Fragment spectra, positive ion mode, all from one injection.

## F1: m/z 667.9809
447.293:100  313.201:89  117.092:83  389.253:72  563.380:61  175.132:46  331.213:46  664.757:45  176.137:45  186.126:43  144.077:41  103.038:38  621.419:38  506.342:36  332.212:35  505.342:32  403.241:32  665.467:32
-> By mass alone: 103.038 C4H7O3+. Formula: undetermined. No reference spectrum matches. Observed at 8.7 min.

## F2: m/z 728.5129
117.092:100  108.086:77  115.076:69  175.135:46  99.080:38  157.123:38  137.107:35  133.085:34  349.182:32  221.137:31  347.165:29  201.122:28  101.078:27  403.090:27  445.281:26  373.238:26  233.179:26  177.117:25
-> By mass alone: 157.123 C9H17O2+, 137.107 C8H13N2+, 117.092 C6H13O2+, 115.076 C6H11O2+. Formula: undetermined. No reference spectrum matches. Observed at 8.7 min.

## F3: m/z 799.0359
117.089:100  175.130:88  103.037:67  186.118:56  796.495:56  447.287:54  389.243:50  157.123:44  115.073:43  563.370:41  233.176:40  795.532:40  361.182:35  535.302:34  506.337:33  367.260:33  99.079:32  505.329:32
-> By mass alone: 157.123 C9H17O2+, 103.037 C4H7O3+. Formula: undetermined. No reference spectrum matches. Observed at 8.9 min.

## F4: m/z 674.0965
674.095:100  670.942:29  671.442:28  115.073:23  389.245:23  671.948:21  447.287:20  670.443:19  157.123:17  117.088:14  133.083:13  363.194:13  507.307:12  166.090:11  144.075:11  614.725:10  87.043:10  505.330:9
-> By mass alone: 157.123 C9H17O2+, 144.075 C5H10N3O2+, 87.043 C4H7O2+. Formula: undetermined. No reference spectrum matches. Observed at 8.9 min.

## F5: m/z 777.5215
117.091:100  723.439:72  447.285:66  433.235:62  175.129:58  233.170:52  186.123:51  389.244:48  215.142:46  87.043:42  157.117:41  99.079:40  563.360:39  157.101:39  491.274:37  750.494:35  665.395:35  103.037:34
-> By mass alone: 157.101 C12H13+, 87.043 C4H7O2+. Formula: undetermined. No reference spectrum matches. Observed at 8.9 min.

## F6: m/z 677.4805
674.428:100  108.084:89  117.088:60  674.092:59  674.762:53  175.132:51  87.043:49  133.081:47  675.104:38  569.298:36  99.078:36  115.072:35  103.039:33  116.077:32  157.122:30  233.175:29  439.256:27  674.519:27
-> By mass alone: 103.039 C4H7O3+, 87.043 C4H7O2+. Formula: undetermined. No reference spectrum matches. Observed at 8.9 min.

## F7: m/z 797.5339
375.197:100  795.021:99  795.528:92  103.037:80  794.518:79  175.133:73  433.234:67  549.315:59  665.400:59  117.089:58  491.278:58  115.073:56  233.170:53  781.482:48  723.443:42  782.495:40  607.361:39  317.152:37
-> Formula: undetermined. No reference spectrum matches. Observed at 9.0 min.

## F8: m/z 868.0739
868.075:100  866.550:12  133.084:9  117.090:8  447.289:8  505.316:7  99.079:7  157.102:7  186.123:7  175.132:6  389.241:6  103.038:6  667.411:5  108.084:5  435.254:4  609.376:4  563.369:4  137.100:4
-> By mass alone: 157.102 C12H13+, 103.038 C4H7O3+. Formula: undetermined. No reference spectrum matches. Observed at 9.1 min.

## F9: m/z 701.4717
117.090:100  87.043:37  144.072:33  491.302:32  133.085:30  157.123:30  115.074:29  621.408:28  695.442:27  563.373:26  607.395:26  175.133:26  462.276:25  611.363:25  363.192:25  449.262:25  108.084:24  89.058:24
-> By mass alone: 157.123 C9H17O2+, 89.058 C4H9O2+, 87.043 C4H7O2+. Formula: undetermined. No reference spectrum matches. Observed at 9.4 min.

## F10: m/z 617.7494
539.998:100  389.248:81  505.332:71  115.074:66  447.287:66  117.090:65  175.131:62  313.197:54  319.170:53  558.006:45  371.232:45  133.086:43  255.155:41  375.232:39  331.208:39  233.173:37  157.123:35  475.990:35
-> By mass alone: 157.123 C9H17O2+. Formula: undetermined. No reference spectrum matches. Observed at 9.4 min.

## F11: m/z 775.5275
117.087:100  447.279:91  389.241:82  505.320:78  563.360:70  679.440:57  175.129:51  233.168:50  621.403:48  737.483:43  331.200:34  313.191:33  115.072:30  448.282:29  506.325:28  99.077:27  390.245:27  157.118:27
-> Formula: undetermined. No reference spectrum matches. Observed at 9.5 min.

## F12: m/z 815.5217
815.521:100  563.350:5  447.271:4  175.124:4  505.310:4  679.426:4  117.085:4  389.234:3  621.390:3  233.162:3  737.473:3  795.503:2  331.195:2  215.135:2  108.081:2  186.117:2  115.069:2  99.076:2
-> Mass differences fit C6H6 to 737.473. By mass alone: 108.081 C7H10N+. Formula: undetermined. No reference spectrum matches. Observed at 9.6 min.

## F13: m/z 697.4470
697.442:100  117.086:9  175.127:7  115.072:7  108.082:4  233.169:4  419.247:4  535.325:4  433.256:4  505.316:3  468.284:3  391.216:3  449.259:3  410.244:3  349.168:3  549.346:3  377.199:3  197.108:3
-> By mass alone: 108.082 C7H10N+. Formula: undetermined. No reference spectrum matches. Observed at 9.8 min.

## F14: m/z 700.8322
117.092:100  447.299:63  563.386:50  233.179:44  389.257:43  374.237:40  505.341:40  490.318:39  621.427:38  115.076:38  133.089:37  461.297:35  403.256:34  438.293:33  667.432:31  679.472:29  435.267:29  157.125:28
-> By mass alone: 115.076 C6H11O2+. Formula: undetermined. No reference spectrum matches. Observed at 10.1 min.

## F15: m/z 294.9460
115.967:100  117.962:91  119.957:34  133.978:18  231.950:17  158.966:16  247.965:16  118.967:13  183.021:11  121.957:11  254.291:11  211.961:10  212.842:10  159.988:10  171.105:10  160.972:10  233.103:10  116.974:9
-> Formula: undetermined. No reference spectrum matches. Observed at 12.8 min.

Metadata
Organism or sample type: Mus musculus
MS platform: maXis
Time: day after treatment: d18
Material: feces
Treatment stage: Post-treatment
Treatment: drinking water only (control)
Method: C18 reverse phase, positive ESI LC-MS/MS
